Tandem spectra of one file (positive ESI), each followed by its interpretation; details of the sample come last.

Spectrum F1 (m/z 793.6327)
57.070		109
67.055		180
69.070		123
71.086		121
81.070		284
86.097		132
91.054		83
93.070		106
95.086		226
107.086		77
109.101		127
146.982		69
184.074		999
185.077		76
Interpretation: Fragments with one fitting formula: 109.101 C8H13+, 107.086 C8H11+, 95.086 C7H11+, 93.070 C7H9+, 91.054 C7H7+, 86.097 C5H12N+, 81.070 C6H9+, 71.086 C5H11+, 69.070 C5H9+, 67.055 C5H7+, 57.070 C4H9+. RT 6.3 min.

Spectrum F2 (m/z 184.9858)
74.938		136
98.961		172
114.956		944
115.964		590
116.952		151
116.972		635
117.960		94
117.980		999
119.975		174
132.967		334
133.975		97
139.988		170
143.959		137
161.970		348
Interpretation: Likely inorganic or metal-containing ion. Estimated probability 0.80. RT 6.3 min.

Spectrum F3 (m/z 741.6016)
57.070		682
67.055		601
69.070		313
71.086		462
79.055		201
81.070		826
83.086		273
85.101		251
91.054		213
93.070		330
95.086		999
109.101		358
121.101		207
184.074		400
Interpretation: Fragments with one fitting formula: 121.101 C9H13+, 109.101 C8H13+, 95.086 C7H11+, 93.070 C7H9+, 91.054 C7H7+, 85.101 C6H13+, 83.086 C6H11+, 81.070 C6H9+, 79.055 C6H7+, 71.086 C5H11+, 69.070 C5H9+, 67.055 C5H7+, 57.070 C4H9+. Commonly read as 91.054 (benzyl or tropylium), though other structures fit. Ranked ion formulas (unconfirmed): C47H81O6+ 0.36. RT 6.3 min.

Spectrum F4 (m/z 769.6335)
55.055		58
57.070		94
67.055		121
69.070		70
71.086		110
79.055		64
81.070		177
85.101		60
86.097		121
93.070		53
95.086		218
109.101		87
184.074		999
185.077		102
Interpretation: Fragments with one fitting formula: 109.101 C8H13+, 95.086 C7H11+, 93.070 C7H9+, 86.097 C5H12N+, 85.101 C6H13+, 81.070 C6H9+, 79.055 C6H7+, 71.086 C5H11+, 69.070 C5H9+, 67.055 C5H7+, 57.070 C4H9+, 55.055 C4H7+. RT 6.4 min.

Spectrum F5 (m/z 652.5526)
57.070		423 C4H9+
67.055		381 C5H7+
69.070		268 C5H9+
71.050		339 C4H7O+
71.086		415 C5H11+
79.054		208 C6H7+
81.070		542 C6H9+
93.070		254 C7H9+
95.086		703 C7H11+
109.102		438 C8H13+
135.117		259 C10H15+
355.285		999 C21H39O4+
356.289		246
407.316		309 C25H43O4+
Interpretation: C39H74NO6+; most likely C39H70O6 as [M+NH4]+. No structure assigned. Estimated probability 0.92. RT 6.4 min.

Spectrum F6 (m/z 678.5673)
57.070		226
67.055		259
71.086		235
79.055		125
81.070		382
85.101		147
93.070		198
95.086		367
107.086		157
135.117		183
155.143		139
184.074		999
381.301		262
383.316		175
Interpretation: Fragments with one fitting formula: 135.117 C10H15+, 107.086 C8H11+, 95.086 C7H11+, 93.070 C7H9+, 85.101 C6H13+, 81.070 C6H9+, 79.055 C6H7+, 71.086 C5H11+, 67.055 C5H7+, 57.070 C4H9+. RT 6.4 min.

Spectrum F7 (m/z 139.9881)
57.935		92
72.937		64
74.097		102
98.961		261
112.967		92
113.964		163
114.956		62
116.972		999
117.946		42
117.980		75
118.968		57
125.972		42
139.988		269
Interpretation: Likely inorganic or metal-containing ion. Estimated probability 0.80. RT 6.4 min.

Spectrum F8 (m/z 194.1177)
58.066		191 C3H8N+ (loss of C8H8O2)
60.045		82 C2H6NO+ (loss of C9H10O)
89.060		215
93.070		95 C7H9+ (loss of C4H7NO2)
107.086		55 C8H11+ (loss of C3H5NO2)
133.086		45
135.044		529 C8H7O2+ (loss of C3H9N)
135.117		747 C10H15+ (loss of CHNO2)
136.048		43
136.120		78
149.962		54
172.978		34
194.118		999 C11H16NO2+ (precursor)
Interpretation: Ion formula probably C11H16NO2+. Estimated probability 0.80. RT 6.4 min.
Ranked candidates: (3-carboxyphenyl)methyl-trimethylazanium, C[N+](C)(C)Cc1cccc(C(=O)O)c1 as [M]+ (0.30); (4-carboxyphenyl)methyl-trimethylazanium, C[N+](C)(C)Cc1ccc(C(=O)O)cc1 as [M]+ (0.17); 1,3-Benzodioxolylbutanamine, CCC(N)Cc1ccc2c(c1)OCO2 as [M+H]+ (0.07); something else (0.46)

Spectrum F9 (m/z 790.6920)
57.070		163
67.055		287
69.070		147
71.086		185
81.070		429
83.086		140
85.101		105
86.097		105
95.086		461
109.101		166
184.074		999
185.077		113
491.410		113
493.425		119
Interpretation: Fragments with one fitting formula: 109.101 C8H13+, 95.086 C7H11+, 86.097 C5H12N+, 85.101 C6H13+, 83.086 C6H11+, 81.070 C6H9+, 71.086 C5H11+, 69.070 C5H9+, 67.055 C5H7+, 57.070 C4H9+. RT 6.5 min.

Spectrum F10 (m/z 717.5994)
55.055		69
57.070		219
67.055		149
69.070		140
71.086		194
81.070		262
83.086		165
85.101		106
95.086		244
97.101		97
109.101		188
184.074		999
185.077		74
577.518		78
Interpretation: Fragments with one fitting formula: 109.101 C8H13+, 97.101 C7H13+, 95.086 C7H11+, 85.101 C6H13+, 83.086 C6H11+, 81.070 C6H9+, 71.086 C5H11+, 69.070 C5H9+, 67.055 C5H7+, 57.070 C4H9+, 55.055 C4H7+. RT 6.5 min.

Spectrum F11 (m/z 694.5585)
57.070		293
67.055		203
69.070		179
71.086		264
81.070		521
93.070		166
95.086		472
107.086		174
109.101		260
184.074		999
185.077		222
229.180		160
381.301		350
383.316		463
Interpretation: Fragments with one fitting formula: 109.101 C8H13+, 107.086 C8H11+, 95.086 C7H11+, 93.070 C7H9+, 81.070 C6H9+, 71.086 C5H11+, 69.070 C5H9+, 67.055 C5H7+, 57.070 C4H9+. RT 6.5 min.

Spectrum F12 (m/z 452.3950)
57.071		44 C4H9+
89.060		999
90.063		44
133.086		687
149.024		42
177.112		82
239.149		611 C10H23O6+
Interpretation: [M+NH4]+ of C24H50O6; probably CCCCCCCCCCCCCCOCCOCCOCCOCCOCCO or a near isomer. Class: Organooxygen compounds. Estimated probability 0.74. RT 6.5 min.
Ranked candidates for C24H50O6 [M+NH4]+: CCCCCCCCCCCCCCOCCOCCOCCOCCOCCO (0.74); something else (0.26)

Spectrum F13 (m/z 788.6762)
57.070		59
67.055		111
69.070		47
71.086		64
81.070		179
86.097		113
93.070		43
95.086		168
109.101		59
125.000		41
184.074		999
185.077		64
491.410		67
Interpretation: Fragments with one fitting formula: 109.101 C8H13+, 95.086 C7H11+, 86.097 C5H12N+, 81.070 C6H9+, 71.086 C5H11+, 67.055 C5H7+, 57.070 C4H9+. RT 6.5 min.

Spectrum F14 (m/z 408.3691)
57.070		64 C4H9+
71.086		44 C5H11+
89.060		871
107.070		64 C4H11O3+
133.086		518
149.024		80
151.097		87 C6H15O4+
177.112		69
195.123		999 C8H19O5+
196.127		81
Interpretation: Tentatively 2-[2-[2-(2-tetradecoxyethoxy)ethoxy]ethoxy]ethanol, CCCCCCCCCCCCCCOCCOCCOCCOCCO or a related isomer (C22H46O5, [M+NH4]+). Estimated probability 0.63. RT 6.6 min.
Ranked candidates for C22H46O5 [M+NH4]+: 2-[2-[2-(2-tetradecoxyethoxy)ethoxy]ethoxy]ethanol, CCCCCCCCCCCCCCOCCOCCOCCOCCO (0.63); something else (0.37)

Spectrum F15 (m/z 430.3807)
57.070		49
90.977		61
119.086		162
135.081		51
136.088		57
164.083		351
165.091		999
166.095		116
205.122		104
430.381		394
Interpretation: Fragments with one fitting formula: 135.081 C9H11O+, 119.086 C9H11+. RT 6.6 min.

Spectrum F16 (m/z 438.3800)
57.070		315 C4H9+
69.070		59 C5H9+
71.086		213 C5H11+
81.070		157 C6H9+
85.101		68 C6H13+
89.060		999
95.086		217 C7H11+
109.101		142 C8H13+
133.086		738
137.133		59 C10H17+
177.113		93
195.123		57 C8H19O5+
239.149		850 C10H23O6+ (loss of C13H29N)
240.153		94
Interpretation: C23H52NO6+; most likely C23H48O6 as [M+NH4]+. No structure assigned. Estimated probability 0.86. RT 6.6 min.
Ranked candidates for C23H48O6 [M+NH4]+: 2-[2-[2-[2-(2-tridecoxyethoxy)ethoxy]ethoxy]ethoxy]ethanol, CCCCCCCCCCCCCOCCOCCOCCOCCOCCO (0.13); CCCCCCCCCCCC(C)OCCOCCOCCOCCOCCO (in silico) (0.08); CCCCCCCC(CCCCC)OCCOCCOCCOCCOCCO (0.03); something else (0.76)

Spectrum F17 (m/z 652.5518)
57.070		342 C4H9+
67.055		377 C5H7+
69.070		205 C5H9+
71.049		306 C4H7O+
71.086		403 C5H11+
81.070		604 C6H9+
83.086		191 C6H11+
85.101		179 C6H13+
93.070		185 C7H9+
95.086		643 C7H11+
109.101		404 C8H13+
355.285		999 C21H39O4+
356.288		226
407.315		275 C25H43O4+
Interpretation: Ion formula probably C39H74NO6+. RT 6.6 min.

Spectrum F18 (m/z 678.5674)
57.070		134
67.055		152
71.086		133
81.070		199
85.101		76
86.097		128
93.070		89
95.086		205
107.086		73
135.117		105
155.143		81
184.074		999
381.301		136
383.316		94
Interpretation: Fragments with one fitting formula: 135.117 C10H15+, 107.086 C8H11+, 95.086 C7H11+, 93.070 C7H9+, 86.097 C5H12N+, 85.101 C6H13+, 81.070 C6H9+, 71.086 C5H11+, 67.055 C5H7+, 57.070 C4H9+. RT 6.6 min.

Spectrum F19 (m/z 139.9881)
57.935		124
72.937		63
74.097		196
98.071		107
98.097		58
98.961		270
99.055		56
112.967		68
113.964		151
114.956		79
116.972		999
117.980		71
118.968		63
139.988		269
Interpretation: Likely inorganic or metal-containing ion. Estimated probability 0.80. RT 6.6 min.

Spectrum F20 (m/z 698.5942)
57.070		657 C4H9+
67.055		412 C5H7+
69.070		381 C5H9+
71.086		519 C5H11+
81.070		999 C6H9+
83.086		392 C6H11+
85.101		302 C6H13+
93.070		215 C7H9+
95.086		989 C7H11+
97.101		264 C7H13+
109.101		403 C8H13+
135.117		210 C10H15+
337.274		530 C21H37O3+
411.347		427 C25H47O4+
Interpretation: Ion formula probably C41H80NO7+. RT 6.6 min.

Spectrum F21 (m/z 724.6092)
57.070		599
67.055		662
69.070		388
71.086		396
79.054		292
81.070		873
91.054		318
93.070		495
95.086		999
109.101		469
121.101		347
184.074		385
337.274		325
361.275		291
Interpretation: Ranked ion formulas (unconfirmed): C43H82NO7+ 0.86. The first would be C43H81NO7 as [M+H]+. Assuming C43H82NO7+: main product ions: 361.275 C23H37O3+, 337.274 C21H37O3+, 121.101 C9H13+, 109.101 C8H13+, 95.086 C7H11+, 93.070 C7H9+, 91.054 C7H7+, 81.070 C6H9+, 79.054 C6H7+, 71.086 C5H11+, 69.070 C5H9+, 67.055 C5H7+, 57.070 C4H9+. RT 6.6 min.

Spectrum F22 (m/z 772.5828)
59.050		56 C3H7O+
60.081		41 C3H10N+
67.055		42 C5H7+
81.070		43 C6H9+
86.097		122 C5H12N+
89.060		91
95.086		44 C7H11+
184.074		999 C5H15NO4P+
221.081		48 C12H13O4+
239.092		43 C12H15O5+
249.076		61 C13H13O5+
267.087		111
285.097		87
Interpretation: Ion formula probably C43H83NO8P+. Estimated probability 0.77. RT 6.7 min.

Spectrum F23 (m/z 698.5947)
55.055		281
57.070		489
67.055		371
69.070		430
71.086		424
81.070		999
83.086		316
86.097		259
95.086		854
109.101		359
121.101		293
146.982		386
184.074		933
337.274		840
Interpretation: Fragments with one fitting formula: 121.101 C9H13+, 109.101 C8H13+, 95.086 C7H11+, 86.097 C5H12N+, 83.086 C6H11+, 81.070 C6H9+, 71.086 C5H11+, 69.070 C5H9+, 67.055 C5H7+, 57.070 C4H9+, 55.055 C4H7+. RT 6.7 min.

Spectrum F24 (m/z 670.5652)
57.070		909 C4H9+
67.055		426 C5H7+
69.070		347 C5H9+
71.086		698 C5H11+
81.070		712 C6H9+
83.086		360 C6H11+
85.101		460 C6H13+
95.086		999 C7H11+
109.101		452 C8H13+
135.117		350 C10H15+
267.086		348
355.285		337 C21H39O4+
411.348		439 C25H47O4+
439.379		479 C27H51O4+
Interpretation: Ion formula probably C39H76NO7+. RT 6.7 min.

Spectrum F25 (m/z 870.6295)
86.097		61 C5H12N+
184.074		141 C9H12O4+•
213.091		104 C14H13O2+
231.102		134 C14H15O3+
241.086		76 C15H13O3+
259.097		319 C15H15O4+
261.113		64 C15H17O4+
277.107		149 C15H17O5+
287.092		147 C16H15O5+
305.102		369 C16H17O6+
306.105		68
323.113		999 C16H19O7+
324.116		141
379.175		56 C20H27O7+
Interpretation: Ion formula probably C48H88NO12+. This ion alone may not settle the call. Estimated probability 0.65. RT 6.7 min.

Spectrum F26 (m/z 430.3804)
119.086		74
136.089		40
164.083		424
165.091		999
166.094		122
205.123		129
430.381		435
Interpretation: Fragments with one fitting formula: 119.086 C9H11+. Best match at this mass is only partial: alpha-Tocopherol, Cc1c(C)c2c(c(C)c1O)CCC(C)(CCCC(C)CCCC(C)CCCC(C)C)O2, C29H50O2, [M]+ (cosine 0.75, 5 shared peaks). RT 6.8 min.

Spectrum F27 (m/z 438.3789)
57.070		325 C4H9+
67.055		79 C5H7+
69.070		93 C5H9+
71.086		290 C5H11+
81.070		182 C6H9+
83.086		91 C6H11+
85.101		172 C6H13+
89.060		999
95.086		268 C7H11+
97.101		65 C7H13+
109.101		139 C8H13+
133.086		663
134.090		66
239.149		718 C10H23O6+ (loss of C13H29N)
Interpretation: C23H52NO6+; most likely C23H48O6 as [M+NH4]+. No structure assigned. Class: Organooxygen compounds. Estimated probability 0.85. RT 6.8 min.
Ranked candidates for C23H48O6 [M+NH4]+: 2-[2-[2-[2-(2-tridecoxyethoxy)ethoxy]ethoxy]ethoxy]ethanol, CCCCCCCCCCCCCOCCOCCOCCOCCOCCO (0.13); CCCCCCCCCCCC(C)OCCOCCOCCOCCOCCO (in silico) (0.08); CCCCCCCC(CCCCC)OCCOCCOCCOCCOCCO (0.03); something else (0.76)

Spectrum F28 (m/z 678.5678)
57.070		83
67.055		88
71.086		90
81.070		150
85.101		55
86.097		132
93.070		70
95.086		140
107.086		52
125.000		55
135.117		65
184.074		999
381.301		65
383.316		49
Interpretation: Fragments with one fitting formula: 135.117 C10H15+, 107.086 C8H11+, 95.086 C7H11+, 93.070 C7H9+, 86.097 C5H12N+, 85.101 C6H13+, 81.070 C6H9+, 71.086 C5H11+, 67.055 C5H7+, 57.070 C4H9+. RT 6.8 min.

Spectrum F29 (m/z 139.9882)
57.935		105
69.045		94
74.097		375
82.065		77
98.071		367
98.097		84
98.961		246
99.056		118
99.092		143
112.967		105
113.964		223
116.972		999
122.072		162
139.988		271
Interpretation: Likely inorganic or metal-containing ion. A better scan would help confirm this. Estimated probability 0.78. RT 6.8 min.

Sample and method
MS platform: Q Exactive
Study design: Pregnant mouse dams were given ampicillin or PBS either before delivery (antepartum) or after birth (postpartum). Fecal and serum samples from dams and infants were profiled by untargeted LC-MS/MS over time to see how maternal antibiotics change the metabolome.
Run type: blank
Method: C18 positive mode DDA Q Exactive
Study: Maternal Infant Mouse Antibiotics
MassIVE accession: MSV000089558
